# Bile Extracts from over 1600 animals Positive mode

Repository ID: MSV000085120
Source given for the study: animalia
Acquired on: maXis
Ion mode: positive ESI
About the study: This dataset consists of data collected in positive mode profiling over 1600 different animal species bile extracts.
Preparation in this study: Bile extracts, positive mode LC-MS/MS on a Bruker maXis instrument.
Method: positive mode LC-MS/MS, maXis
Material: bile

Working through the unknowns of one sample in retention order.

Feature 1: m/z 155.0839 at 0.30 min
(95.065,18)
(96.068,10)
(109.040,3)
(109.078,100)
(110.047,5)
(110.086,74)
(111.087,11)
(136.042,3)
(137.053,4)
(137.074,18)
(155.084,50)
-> Losses from the precursor: H2O to 137.074, CH2O2 to 109.078.

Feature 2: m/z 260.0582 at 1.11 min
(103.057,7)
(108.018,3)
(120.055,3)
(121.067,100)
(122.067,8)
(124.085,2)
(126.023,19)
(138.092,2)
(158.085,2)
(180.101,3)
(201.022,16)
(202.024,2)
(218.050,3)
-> Tentative formulas, best first: C10H14NO5S+ (67% of fragment height). If right, neutral C10H13NO5S, [M+H]+. Assuming C10H14NO5S+: assigned ions: 201.022 C8H9O4S+, 126.023 C2H8NO3S+, 103.057 C5H11S+.

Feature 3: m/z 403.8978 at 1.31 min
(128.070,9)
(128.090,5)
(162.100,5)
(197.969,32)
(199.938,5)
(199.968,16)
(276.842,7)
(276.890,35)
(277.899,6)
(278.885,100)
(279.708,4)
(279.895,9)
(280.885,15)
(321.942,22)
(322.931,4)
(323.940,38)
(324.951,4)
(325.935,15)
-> Reads as inorganic or metal-containing ion.
